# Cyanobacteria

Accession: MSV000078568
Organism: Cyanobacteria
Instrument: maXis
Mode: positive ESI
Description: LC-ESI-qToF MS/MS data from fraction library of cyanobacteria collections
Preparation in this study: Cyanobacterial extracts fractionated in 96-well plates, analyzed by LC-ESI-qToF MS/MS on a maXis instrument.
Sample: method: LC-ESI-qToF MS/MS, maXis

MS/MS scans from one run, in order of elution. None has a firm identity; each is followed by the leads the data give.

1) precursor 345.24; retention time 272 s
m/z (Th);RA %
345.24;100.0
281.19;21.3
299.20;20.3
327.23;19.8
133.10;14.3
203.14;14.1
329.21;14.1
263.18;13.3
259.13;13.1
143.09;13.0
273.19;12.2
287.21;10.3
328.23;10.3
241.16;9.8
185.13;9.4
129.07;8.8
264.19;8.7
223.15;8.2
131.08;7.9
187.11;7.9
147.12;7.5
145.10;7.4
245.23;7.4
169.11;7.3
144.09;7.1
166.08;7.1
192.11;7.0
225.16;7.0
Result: Ion formula probably C22H33O3+.

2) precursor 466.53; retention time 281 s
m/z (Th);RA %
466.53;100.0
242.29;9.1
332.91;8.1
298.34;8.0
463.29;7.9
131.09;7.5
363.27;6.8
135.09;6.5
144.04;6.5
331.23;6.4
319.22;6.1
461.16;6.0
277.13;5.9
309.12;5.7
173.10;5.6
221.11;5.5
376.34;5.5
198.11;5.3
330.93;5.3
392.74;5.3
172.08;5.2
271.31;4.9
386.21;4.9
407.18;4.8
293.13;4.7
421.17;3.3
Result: Ion formula probably C32H68N+.

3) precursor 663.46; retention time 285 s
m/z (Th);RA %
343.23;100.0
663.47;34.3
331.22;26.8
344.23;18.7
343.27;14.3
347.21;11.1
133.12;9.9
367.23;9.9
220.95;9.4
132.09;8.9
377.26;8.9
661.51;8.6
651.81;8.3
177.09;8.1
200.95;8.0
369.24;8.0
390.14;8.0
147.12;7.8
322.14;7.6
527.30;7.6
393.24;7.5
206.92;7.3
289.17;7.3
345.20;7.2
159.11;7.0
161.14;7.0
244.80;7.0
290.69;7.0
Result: Ion formula probably C40H64NaO6+.

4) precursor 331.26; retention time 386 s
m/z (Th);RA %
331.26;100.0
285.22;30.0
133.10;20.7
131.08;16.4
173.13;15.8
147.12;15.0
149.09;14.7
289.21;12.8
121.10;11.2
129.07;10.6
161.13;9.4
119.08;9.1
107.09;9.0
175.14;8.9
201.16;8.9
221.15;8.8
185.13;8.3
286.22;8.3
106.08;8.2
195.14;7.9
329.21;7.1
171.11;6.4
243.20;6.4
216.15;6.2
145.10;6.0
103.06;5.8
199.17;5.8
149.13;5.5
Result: The ion is C22H35O2+.

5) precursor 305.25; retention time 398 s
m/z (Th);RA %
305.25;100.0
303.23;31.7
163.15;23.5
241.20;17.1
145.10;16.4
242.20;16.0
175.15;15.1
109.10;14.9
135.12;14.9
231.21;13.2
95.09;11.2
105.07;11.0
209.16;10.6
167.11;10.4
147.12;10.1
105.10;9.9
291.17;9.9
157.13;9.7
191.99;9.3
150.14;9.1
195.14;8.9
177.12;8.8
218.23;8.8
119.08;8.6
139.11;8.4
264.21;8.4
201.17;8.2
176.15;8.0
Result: Ion formula probably C20H33O2+.

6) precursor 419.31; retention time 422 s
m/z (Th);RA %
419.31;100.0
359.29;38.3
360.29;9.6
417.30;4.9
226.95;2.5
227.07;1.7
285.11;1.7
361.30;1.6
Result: Ion formula probably C24H44NaO4+.
Candidates for C24H44O4 [M+Na]+, with the chance of each: butyl (Z,12R)-12-acetyloxyoctadec-9-enoate, CCCCCCC(CC=CCCCCCCCC(=O)OCCCC)OC(C)=O, p=44% | other, p=56%

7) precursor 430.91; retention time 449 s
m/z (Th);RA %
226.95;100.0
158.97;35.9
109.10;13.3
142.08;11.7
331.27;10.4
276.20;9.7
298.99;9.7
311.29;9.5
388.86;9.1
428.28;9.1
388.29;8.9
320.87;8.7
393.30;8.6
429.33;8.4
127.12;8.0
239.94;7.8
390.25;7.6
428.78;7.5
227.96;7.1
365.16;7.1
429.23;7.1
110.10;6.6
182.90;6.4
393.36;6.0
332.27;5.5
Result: Reads as inorganic or metal-containing ion. A better scan would help confirm this.

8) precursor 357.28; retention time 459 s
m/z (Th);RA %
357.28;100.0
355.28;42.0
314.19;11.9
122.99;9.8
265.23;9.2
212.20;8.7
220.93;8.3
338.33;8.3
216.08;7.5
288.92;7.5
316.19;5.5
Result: Ion formula probably C22H38NaO2+. This ion alone may not settle the call.

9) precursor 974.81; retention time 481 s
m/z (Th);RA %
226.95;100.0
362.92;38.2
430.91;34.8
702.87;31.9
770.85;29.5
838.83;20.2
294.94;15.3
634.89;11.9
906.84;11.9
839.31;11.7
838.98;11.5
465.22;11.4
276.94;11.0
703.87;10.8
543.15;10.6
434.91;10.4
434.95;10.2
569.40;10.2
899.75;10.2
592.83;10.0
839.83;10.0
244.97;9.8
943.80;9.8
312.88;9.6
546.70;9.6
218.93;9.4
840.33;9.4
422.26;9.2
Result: Ion formula probably C63H108NO6+.

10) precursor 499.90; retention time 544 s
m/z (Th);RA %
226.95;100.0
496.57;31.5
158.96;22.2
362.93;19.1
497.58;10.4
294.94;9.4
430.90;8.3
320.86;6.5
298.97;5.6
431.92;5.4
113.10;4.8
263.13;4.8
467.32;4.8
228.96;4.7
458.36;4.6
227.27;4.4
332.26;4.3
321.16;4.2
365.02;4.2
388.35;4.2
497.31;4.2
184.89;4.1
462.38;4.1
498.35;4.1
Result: Reads as inorganic or metal-containing ion.

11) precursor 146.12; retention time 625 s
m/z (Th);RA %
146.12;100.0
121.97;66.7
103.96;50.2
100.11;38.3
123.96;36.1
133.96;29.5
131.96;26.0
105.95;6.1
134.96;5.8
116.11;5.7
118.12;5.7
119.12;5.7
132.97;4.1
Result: Reads as inorganic or metal-containing ion.
